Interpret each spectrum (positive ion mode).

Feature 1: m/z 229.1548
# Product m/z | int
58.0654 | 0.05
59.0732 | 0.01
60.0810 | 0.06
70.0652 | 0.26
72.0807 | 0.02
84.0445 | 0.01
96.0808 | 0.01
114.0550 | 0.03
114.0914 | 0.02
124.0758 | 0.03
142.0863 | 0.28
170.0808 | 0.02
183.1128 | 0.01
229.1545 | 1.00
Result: Tentatively Tmap, CC(C(=O)N1CCCC1C(=O)[O-])[N+](C)(C)C (C11H21N2O3, [M]+). Class: Carboxylic acids and derivatives. It comes off at 1.1 min.
Structure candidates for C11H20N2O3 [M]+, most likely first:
- Tmap, CC(C(=O)N1CCCC1C(=O)[O-])[N+](C)(C)C (0.70)
- something else (0.30)
Peak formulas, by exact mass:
- m/z 58.0654 C3H8N+
- m/z 60.0810 C3H10N+
- m/z 70.0652 C4H8N+
- m/z 72.0807 C4H10N+
- m/z 84.0445 C4H6NO+
- m/z 114.0550 C5H8NO2+
- m/z 114.0914 C6H12NO+
- m/z 124.0758 C7H10NO+
- m/z 142.0863 C7H12NO2+
- m/z 170.0808 C8H12NO3+
- m/z 183.1128 C9H15N2O2+
- m/z 229.1545 C11H21N2O3+ precursor

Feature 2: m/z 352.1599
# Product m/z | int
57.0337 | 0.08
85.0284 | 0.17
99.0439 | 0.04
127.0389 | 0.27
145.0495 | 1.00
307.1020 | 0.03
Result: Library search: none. Formula: undetermined. Low-mass fragments fit 145.0495 C6H9O4+, 127.0389 C6H7O3+, 85.0284 C4H5O2+, 57.0337 C3H5O+. It comes off at 1.1 min.

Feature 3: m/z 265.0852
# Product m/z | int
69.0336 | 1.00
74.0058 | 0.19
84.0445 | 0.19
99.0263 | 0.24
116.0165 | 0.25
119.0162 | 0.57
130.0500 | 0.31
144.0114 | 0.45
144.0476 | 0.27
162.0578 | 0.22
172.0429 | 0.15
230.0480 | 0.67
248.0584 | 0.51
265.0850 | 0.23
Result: [M+H]+ of C9H16N2O5S; probably CC(CSCC(N)C(=O)NCC(=O)O)C(=O)O or a near isomer. Class: Carboxylic acids and derivatives. It comes off at 1.1 min.
Structure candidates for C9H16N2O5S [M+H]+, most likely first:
- CC(CSCC(N)C(=O)NCC(=O)O)C(=O)O (0.77)
- something else (0.23)
Peak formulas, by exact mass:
- m/z 69.0336 C4H5O+
- m/z 74.0058 C2H4NS+
- m/z 84.0445 C4H6NO+
- m/z 99.0263 C5H7S+
- m/z 116.0165 C4H6NOS+
- m/z 119.0162 C4H7O2S+
- m/z 130.0500 C5H8NO3+
- m/z 144.0114 C5H6NO2S+
- m/z 144.0476 C6H10NOS+
- m/z 162.0578 C6H12NO2S+
- m/z 172.0429 C7H10NO2S+
- m/z 230.0480 C9H12NO4S+
- m/z 248.0584 C9H14NO5S+
- m/z 265.0850 C9H17N2O5S+ precursor

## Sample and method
Sample origin: Homo sapiens
MS platform: Q Exactive
Clinical group: cystic fibrosis
Data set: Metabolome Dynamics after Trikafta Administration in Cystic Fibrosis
